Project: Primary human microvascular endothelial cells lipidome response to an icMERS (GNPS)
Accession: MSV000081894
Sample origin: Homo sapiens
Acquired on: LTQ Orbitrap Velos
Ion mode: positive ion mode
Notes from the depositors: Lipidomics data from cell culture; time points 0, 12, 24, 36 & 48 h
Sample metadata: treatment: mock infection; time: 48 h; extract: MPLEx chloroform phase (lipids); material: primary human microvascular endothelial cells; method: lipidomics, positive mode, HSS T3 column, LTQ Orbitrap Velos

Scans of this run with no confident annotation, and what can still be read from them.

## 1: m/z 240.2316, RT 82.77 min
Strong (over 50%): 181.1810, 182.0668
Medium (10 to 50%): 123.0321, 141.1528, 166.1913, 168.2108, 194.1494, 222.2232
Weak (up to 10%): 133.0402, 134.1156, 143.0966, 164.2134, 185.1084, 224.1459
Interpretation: Best ion formula, uncertain: C15H30NO+. Some main peaks are unassigned, so the spectrum may be mixed.

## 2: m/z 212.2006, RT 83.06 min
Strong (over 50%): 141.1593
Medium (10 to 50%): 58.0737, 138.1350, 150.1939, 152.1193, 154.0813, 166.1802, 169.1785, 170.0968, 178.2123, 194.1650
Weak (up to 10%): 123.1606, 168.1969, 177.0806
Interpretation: Best ion formula, uncertain: C13H26NO+. Some main peaks are unassigned, so the spectrum may be mixed.

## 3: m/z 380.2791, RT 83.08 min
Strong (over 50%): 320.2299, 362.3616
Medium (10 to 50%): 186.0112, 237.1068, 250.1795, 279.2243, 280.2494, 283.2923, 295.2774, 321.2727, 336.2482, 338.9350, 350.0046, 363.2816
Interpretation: Best ion formula, uncertain: C22H38NO4+. Some main peaks are unassigned, so the spectrum may be mixed.

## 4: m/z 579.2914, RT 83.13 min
Strong (over 50%): 301.1435 [C18H21O4+]
Medium (10 to 50%): 562.6765
Weak (up to 10%): 301.7483, 324.3826, 561.6548
Interpretation: Best ion formula, uncertain: C32H44NaO8+.

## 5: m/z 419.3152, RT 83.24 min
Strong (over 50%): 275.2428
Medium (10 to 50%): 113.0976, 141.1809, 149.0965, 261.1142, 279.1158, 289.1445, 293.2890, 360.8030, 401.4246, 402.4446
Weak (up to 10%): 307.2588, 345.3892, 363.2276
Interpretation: Best ion formula, uncertain: C26H43O4+. Some main peaks are unassigned, so the spectrum may be mixed.

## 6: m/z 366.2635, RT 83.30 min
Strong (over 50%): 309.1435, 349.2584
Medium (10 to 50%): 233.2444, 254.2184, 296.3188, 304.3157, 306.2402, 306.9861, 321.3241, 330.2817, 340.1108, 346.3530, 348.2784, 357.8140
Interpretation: Best ion formula, uncertain: C21H36NO4+. Some main peaks are unassigned, so the spectrum may be mixed.

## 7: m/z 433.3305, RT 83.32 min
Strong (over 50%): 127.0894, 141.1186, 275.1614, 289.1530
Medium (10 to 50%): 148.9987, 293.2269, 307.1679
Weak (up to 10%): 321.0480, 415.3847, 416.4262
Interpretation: Best ion formula, uncertain: C27H45O4+. This scan alone may not settle the call. Some main peaks are unassigned, so the spectrum may be mixed.

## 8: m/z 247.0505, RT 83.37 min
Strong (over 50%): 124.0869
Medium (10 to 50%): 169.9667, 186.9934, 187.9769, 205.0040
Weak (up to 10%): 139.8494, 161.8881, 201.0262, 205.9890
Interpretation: Losses from the precursor: C3H6 to 205.0040, C3H9N to 187.9769.

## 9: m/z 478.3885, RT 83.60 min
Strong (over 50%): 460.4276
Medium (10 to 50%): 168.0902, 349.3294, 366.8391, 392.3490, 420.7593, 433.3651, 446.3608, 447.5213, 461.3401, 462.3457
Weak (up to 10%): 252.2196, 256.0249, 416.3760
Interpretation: Best ion formula, uncertain: C29H52NO4+. This scan alone may not settle the call. Some main peaks are unassigned, so the spectrum may be mixed.

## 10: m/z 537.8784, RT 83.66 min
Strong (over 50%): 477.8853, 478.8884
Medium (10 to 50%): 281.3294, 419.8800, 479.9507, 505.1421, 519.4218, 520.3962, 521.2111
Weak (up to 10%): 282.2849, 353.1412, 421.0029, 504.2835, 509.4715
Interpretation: Reads as inorganic or metal-containing ion. This scan alone may not settle the call.

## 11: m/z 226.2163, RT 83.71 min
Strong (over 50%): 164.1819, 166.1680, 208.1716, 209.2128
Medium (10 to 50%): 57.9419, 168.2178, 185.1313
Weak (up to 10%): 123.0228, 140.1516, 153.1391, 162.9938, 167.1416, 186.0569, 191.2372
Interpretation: Best ion formula, uncertain: C14H28NO+. This scan alone may not settle the call. Some main peaks are unassigned, so the spectrum may be mixed.

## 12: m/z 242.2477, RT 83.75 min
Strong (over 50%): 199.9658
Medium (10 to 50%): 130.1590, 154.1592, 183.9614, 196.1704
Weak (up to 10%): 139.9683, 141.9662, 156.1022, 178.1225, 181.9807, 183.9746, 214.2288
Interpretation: Fragments with one fitting formula: 154.1592 C10H20N+, 130.1590 C8H20N+.

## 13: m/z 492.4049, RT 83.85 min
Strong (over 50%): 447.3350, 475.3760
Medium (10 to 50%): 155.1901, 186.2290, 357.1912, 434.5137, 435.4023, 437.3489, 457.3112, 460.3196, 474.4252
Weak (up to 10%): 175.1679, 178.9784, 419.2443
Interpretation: Best ion formula, uncertain: C30H54NO4+.

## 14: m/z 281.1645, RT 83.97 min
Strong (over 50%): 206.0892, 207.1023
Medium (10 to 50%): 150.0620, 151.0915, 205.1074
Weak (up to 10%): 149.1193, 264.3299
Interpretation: Best ion formula, uncertain: C18H21N2O+. This scan alone may not settle the call. Some main peaks are unassigned, so the spectrum may be mixed.

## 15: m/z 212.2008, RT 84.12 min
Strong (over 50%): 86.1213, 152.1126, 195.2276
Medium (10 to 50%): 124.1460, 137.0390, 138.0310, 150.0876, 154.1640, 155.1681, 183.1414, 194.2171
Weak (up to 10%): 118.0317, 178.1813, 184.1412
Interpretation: Best ion formula, uncertain: C13H26NO+. Some main peaks are unassigned, so the spectrum may be mixed.

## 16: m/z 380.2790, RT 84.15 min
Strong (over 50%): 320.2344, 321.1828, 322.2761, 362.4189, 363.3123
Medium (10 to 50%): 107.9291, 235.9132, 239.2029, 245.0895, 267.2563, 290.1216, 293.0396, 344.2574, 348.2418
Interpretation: Best ion formula, uncertain: C22H38NO4+. Some main peaks are unassigned, so the spectrum may be mixed.

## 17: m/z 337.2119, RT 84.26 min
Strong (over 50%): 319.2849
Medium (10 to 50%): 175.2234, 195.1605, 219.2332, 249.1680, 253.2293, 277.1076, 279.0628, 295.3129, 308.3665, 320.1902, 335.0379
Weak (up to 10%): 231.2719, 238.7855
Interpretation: Best ion formula, uncertain: C18H29N2O4+. This scan alone may not settle the call. Some main peaks are unassigned, so the spectrum may be mixed.

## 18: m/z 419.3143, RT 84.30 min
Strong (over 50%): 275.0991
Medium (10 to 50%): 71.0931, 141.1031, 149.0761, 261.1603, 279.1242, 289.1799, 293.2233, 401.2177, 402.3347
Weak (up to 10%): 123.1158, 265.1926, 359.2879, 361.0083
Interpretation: Best ion formula, uncertain: C26H43O4+. This scan alone may not settle the call. Some main peaks are unassigned, so the spectrum may be mixed.

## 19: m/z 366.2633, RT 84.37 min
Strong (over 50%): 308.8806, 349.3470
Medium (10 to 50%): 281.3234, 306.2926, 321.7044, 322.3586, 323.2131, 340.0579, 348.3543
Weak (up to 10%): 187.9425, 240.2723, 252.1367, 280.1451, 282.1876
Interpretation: Best ion formula, uncertain: C21H36NO4+. Some main peaks are unassigned, so the spectrum may be mixed.

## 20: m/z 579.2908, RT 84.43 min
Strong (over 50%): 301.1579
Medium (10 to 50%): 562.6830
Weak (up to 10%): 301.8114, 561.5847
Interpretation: Best ion formula, uncertain: C32H44NaO8+. This scan alone may not settle the call.
Possible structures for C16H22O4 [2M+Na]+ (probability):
Dibutyl phthalate, CCCCOC(=O)c1ccccc1C(=O)OCCCC, p=0.21
not listed, p=0.79

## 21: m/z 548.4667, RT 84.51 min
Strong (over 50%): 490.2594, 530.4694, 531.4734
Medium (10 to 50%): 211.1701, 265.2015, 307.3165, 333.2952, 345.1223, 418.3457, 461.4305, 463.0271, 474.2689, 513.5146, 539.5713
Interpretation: Composition C34H62NO4+; not identified further. This scan alone may not settle the call. Some main peaks are unassigned, so the spectrum may be mixed.

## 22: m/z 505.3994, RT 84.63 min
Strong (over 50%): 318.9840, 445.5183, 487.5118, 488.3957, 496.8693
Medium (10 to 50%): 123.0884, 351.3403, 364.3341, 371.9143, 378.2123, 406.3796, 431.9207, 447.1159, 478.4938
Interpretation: Best ion formula, uncertain: C30H53N2O4+. Some main peaks are unassigned, so the spectrum may be mixed.

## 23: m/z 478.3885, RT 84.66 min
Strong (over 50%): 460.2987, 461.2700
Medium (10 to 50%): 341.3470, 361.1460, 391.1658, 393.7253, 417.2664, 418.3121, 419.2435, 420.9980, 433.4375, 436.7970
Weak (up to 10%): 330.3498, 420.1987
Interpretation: Best ion formula, uncertain: C29H52NO4+. This scan alone may not settle the call. Some main peaks are unassigned, so the spectrum may be mixed.

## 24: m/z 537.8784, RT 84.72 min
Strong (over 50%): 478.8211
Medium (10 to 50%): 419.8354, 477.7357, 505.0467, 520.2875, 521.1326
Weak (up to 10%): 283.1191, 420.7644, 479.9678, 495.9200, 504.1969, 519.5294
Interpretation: Reads as inorganic or metal-containing ion. This scan alone may not settle the call.

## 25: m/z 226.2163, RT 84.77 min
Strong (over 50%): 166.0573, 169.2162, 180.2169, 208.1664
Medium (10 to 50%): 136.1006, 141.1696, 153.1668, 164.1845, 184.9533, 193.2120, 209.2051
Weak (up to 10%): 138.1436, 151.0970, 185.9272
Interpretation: Best ion formula, uncertain: C14H28NO+. This ion alone may not settle the call. Some main peaks are unassigned, so the spectrum may be mixed.

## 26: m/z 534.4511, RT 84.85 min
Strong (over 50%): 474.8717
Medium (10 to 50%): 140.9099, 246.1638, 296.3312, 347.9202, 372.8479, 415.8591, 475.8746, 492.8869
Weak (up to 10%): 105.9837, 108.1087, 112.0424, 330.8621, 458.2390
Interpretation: Best ion formula, uncertain: C33H60NO4+. This scan alone may not settle the call.

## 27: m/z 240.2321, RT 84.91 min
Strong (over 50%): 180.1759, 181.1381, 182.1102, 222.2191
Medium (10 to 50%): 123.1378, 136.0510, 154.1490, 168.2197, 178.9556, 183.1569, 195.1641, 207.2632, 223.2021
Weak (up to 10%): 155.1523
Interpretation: Best ion formula, uncertain: C15H30NO+. Some main peaks are unassigned, so the spectrum may be mixed.

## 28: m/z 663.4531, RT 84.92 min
Strong (over 50%): 495.2657 [C30H40O4P+], 551.3288 [C34H48O4P+]
Medium (10 to 50%): 439.2027 [C26H32O4P+], 607.3916 [C38H56O4P+ (loss of C4H8)]
Interpretation: Likely Tris(2,4-di-tert-butylphenyl)phosphate, CC(C)(C)c1ccc(OP(=O)(Oc2ccc(C(C)(C)C)cc2C(C)(C)C)Oc2ccc(C(C)(C)C)cc2C(C)(C)C)c(C(C)(C)C)c1 or a close isomer (C42H63O4P, [M+H]+). Class: Organic phosphoric acids and derivatives.
Possible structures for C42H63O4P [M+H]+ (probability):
Tris(2,4-di-tert-butylphenyl)phosphate, CC(C)(C)c1ccc(OP(=O)(Oc2ccc(C(C)(C)C)cc2C(C)(C)C)Oc2ccc(C(C)(C)C)cc2C(C)(C)C)c(C(C)(C)C)c1, p=0.43
tris(3,5-ditert-butylphenyl) phosphate, CC(C)(C)c1cc(OP(=O)(Oc2cc(C(C)(C)C)cc(C(C)(C)C)c2)Oc2cc(C(C)(C)C)cc(C(C)(C)C)c2)cc(C(C)(C)C)c1, p=0.04
not listed, p=0.53

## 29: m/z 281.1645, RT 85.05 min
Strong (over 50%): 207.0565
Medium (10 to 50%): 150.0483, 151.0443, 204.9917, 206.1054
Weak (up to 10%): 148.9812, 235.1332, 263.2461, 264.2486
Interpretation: Best ion formula, uncertain: C18H21N2O+. This scan alone may not settle the call. Some main peaks are unassigned, so the spectrum may be mixed.
